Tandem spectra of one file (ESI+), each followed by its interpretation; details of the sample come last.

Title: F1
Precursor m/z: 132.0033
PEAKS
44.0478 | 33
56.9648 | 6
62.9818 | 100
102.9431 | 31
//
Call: Likely inorganic or metal-containing ion. Observed at 659 s.

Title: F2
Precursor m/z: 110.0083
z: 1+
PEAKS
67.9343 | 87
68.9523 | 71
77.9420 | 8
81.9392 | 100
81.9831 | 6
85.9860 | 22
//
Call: Likely inorganic or metal-containing ion. Observed at 654 s.

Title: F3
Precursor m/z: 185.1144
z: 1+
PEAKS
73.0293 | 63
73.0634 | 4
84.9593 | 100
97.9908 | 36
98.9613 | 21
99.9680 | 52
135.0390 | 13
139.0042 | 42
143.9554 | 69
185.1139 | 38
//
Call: Likely inorganic or metal-containing ion. This scan alone may not settle the call. Observed at 676 s.

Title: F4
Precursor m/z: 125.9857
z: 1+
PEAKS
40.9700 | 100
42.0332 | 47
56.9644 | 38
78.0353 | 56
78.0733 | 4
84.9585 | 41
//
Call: Likely inorganic or metal-containing ion. Observed at 669 s.

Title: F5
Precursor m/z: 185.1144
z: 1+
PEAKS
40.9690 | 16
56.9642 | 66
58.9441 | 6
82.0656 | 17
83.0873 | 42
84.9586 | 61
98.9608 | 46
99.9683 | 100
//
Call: Likely inorganic or metal-containing ion. Observed at 662 s.

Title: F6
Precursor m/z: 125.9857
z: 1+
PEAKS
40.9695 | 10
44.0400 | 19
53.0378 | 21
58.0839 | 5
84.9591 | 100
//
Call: Likely inorganic or metal-containing ion. Observed at 664 s.

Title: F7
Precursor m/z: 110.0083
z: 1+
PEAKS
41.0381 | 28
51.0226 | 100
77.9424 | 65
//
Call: Likely inorganic or metal-containing ion. This scan alone may not settle the call. Observed at 666 s.

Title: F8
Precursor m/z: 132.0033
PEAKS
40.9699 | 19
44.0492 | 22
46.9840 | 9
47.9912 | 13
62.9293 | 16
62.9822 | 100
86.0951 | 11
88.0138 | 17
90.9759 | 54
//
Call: Probably not a sample metabolite as such: salt cluster ion, C3H4NO2Na2+. Observed at 659 s.

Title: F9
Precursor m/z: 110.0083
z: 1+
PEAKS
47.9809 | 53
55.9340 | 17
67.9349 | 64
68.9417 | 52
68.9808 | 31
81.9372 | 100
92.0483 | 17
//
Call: Likely inorganic or metal-containing ion. Observed at 654 s.

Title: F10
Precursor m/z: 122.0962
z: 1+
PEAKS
53.0379 | 5 = C4H5+ (C4H7N lost)
65.0382 | 1 = C5H5+ (C3H7N lost)
65.9824 | 2
79.0539 | 18 = C6H7+ (C2H5N lost)
81.0689 | 7 = C6H9+ (C2H3N lost)
94.0632 | 6
106.0633 | 14
107.0717 | 3 = C7H9N+•
120.0779 | 2
122.0972 | 100 = precursor
//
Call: Composition C8H12N+; not identified further. This scan alone may not settle the call. Observed at 665 s.

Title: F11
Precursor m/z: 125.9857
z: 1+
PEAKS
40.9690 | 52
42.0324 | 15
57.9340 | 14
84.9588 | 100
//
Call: Likely inorganic or metal-containing ion. This scan alone may not settle the call. Observed at 663 s.

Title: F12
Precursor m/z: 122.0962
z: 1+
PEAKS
41.0385 | 69 = C3H5+ (C5H7N lost)
42.0330 | 40 = C2H4N+ (C6H8 lost)
51.0221 | 48 = C4H3+ (C4H9N lost)
53.0393 | 63 = C4H5+ (C4H7N lost)
66.0346 | 38 = C4H4N+ (C4H8 lost)
77.0375 | 100 = C6H5+ (C2H7N lost)
79.0536 | 68 = C6H7+ (C2H5N lost)
80.0489 | 37 = C5H6N+ (C3H6 lost)
106.0640 | 69 = C7H8N+ (CH4 lost)
120.0802 | 45
//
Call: Composition C8H12N+; not identified further. This scan alone may not settle the call. Observed at 655 s.

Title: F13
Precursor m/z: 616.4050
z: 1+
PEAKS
81.0333 | 18 = C5H5O+
82.0649 | 33 = C5H8N+
94.0646 | 33 = C6H8N+
95.0853 | 25 = C7H11+
98.0972 | 14
126.0916 | 52 = C7H12NO+
138.0911 | 100 = C8H12NO+
156.1033 | 28
388.3206 | 45 = C25H42NO2+
418.3267 | 15
//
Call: Ion C32H58NO10+, likely [M+H]+ of C32H57NO10; structure open. Observed at 672 s.

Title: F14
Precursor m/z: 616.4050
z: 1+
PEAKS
138.0907 | 18 = C8H12NO+
156.1027 | 5
388.3220 | 12
400.3219 | 10
406.3296 | 8 = C25H44NO3+
418.3328 | 14
436.3423 | 100 = C26H46NO4+
598.3975 | 17
//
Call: Ion C32H58NO10+, likely [M+H]+ of C32H57NO10; structure open. This scan alone may not settle the call. Observed at 671 s.

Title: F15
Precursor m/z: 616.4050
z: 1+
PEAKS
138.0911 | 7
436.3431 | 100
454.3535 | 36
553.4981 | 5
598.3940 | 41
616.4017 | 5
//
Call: Ion C32H58NO10+, likely [M+H]+ of C32H57NO10; structure open. Observed at 672 s.

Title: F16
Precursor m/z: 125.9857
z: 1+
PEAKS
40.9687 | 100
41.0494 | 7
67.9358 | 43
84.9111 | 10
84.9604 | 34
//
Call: Likely inorganic or metal-containing ion. Observed at 661 s.

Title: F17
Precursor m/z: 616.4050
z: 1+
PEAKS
55.0546 | 11 = C4H7+
94.0638 | 19
108.0806 | 13 = C7H10N+
120.0791 | 18
126.0903 | 29 = C7H12NO+
138.0912 | 100 = C8H12NO+
156.1019 | 37 = C8H14NO2+
263.2378 | 14
362.3026 | 13 = C23H40NO2+
388.3201 | 39 = C25H42NO2+
//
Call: Ion C32H58NO10+, likely [M+H]+ of C32H57NO10; structure open. This scan alone may not settle the call. Observed at 670 s.

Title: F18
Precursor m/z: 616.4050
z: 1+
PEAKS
79.0534 | 11 = C6H7+
93.0683 | 10
94.0641 | 15 = C6H8N+
126.0909 | 25 = C7H12NO+
138.0913 | 100 = C8H12NO+
156.1005 | 25 = C8H14NO2+
167.1788 | 8 = C12H23+
280.2636 | 8 = C18H34NO+
372.3253 | 10 = C25H42NO+
388.3205 | 31 = C25H42NO2+
//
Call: Ion C32H58NO10+, likely [M+H]+ of C32H57NO10; structure open. This scan alone may not settle the call. Observed at 673 s.

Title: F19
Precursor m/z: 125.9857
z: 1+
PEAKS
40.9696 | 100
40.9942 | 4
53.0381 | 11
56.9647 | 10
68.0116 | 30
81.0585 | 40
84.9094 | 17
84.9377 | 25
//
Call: Likely inorganic or metal-containing ion. This scan alone may not settle the call. Observed at 657 s.

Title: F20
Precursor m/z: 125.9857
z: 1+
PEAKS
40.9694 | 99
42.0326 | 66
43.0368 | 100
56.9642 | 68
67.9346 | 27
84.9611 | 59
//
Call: Likely inorganic or metal-containing ion. This scan alone may not settle the call. Observed at 664 s.

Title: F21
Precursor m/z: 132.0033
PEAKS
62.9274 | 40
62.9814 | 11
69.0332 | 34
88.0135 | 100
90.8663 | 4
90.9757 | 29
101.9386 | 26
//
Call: Probably not a sample metabolite as such: salt cluster ion, C3H4NO2Na2+. This scan alone may not settle the call. Observed at 659 s.

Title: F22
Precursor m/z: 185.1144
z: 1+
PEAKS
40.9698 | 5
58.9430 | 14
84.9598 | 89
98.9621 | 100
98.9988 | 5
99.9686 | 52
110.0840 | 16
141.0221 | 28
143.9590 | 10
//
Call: Likely inorganic or metal-containing ion. Observed at 665 s.

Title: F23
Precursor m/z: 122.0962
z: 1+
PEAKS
77.0389 | 100 = C6H5+ (C2H7N lost)
78.0346 | 33 = C5H4N+ (C3H8 lost)
79.0534 | 70 = C6H7+ (C2H5N lost)
80.0492 | 30 = C5H6N+ (C3H6 lost)
91.0419 | 30
93.0715 | 23
106.0652 | 35 = C7H8N+ (CH4 lost)
107.0750 | 17
119.0712 | 14
120.0816 | 13
//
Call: Ion C8H12N+, likely [M+H]+ of C8H11N; structure open. This scan alone may not settle the call. Observed at 668 s.
Structure candidates for C8H11N [M+H]+, most likely first: 0.26 2,4,6-Trimethylpyridine, Cc1cc(C)nc(C)c1 | 0.06 2,3,6-trimethylpyridine, Cc1ccc(C)c(C)n1 | 0.04 2,3,5-Trimethylpyridine, Cc1cnc(C)c(C)c1 | 0.64 other

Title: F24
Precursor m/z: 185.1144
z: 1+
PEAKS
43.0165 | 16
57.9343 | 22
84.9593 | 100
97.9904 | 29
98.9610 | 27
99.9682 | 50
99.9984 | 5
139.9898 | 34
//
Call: Likely inorganic or metal-containing ion. Observed at 677 s.

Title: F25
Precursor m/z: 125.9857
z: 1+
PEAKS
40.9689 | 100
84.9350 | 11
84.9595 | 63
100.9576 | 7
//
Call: Likely inorganic or metal-containing ion. This scan alone may not settle the call. Observed at 672 s.

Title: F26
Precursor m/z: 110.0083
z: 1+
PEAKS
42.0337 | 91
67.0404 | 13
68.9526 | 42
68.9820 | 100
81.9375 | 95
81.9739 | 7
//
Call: Likely inorganic or metal-containing ion. Observed at 666 s.

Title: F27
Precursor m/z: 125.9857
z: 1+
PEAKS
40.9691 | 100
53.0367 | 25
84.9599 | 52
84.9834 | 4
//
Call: Likely inorganic or metal-containing ion. This scan alone may not settle the call. Observed at 655 s.

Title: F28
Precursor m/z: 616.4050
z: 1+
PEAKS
138.0911 | 35 = C8H12NO+
156.1034 | 6
280.2641 | 5
372.3260 | 5 = C25H42NO+
388.3219 | 9
400.3184 | 11
418.3329 | 12
436.3418 | 100 = C26H46NO4+
473.8137 | 5
598.3925 | 15 = C32H56NO9+ (H2O lost)
//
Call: Ion C32H58NO10+, likely [M+H]+ of C32H57NO10; structure open. Observed at 673 s.

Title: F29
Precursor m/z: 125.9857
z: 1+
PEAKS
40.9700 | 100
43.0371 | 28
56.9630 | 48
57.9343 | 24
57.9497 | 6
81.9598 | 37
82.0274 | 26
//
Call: Likely inorganic or metal-containing ion. Observed at 671 s.

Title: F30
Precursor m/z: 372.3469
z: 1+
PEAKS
60.0439 | 100 = C2H6NO+
88.0755 | 70 = C4H10NO+
144.1090 | 28
280.2995 | 25 = C19H38N+ (C3H8O3 lost)
292.2967 | 16
298.3087 | 28 = C19H40NO+ (C3H6O2 lost)
310.3087 | 29 = C20H40NO+ (C2H6O2 lost)
327.8987 | 8
328.3214 | 34 = C20H42NO2+ (C2H4O lost)
372.3463 | 11 = precursor
//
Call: Best ion formula, uncertain: C22H46NO3+. Observed at 654 s.

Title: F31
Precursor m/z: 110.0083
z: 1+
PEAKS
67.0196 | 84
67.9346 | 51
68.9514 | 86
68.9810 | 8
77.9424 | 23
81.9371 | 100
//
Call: Likely inorganic or metal-containing ion. Observed at 677 s.

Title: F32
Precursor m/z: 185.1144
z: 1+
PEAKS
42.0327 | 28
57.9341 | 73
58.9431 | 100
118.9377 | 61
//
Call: Likely inorganic or metal-containing ion. This scan alone may not settle the call. Observed at 677 s.

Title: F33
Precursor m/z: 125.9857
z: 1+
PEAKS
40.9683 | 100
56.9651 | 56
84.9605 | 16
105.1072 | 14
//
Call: Likely inorganic or metal-containing ion. Observed at 676 s.

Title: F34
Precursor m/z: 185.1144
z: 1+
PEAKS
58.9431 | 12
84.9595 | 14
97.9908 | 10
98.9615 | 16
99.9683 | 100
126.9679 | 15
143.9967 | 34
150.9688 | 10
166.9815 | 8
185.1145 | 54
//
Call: Likely inorganic or metal-containing ion. Observed at 665 s.

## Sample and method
Sample origin: Aspergillus section Flavi
Acquired on: Agilent Quadrupole Time-of-Flight LC/MS
Study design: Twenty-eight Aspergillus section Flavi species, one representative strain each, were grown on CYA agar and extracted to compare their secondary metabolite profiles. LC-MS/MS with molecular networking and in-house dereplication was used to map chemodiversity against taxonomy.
Material: agar culture plugs
Time: 7 days
Extract: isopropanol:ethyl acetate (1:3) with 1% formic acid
Medium: Czapek yeast agar (CYA)
Dataset: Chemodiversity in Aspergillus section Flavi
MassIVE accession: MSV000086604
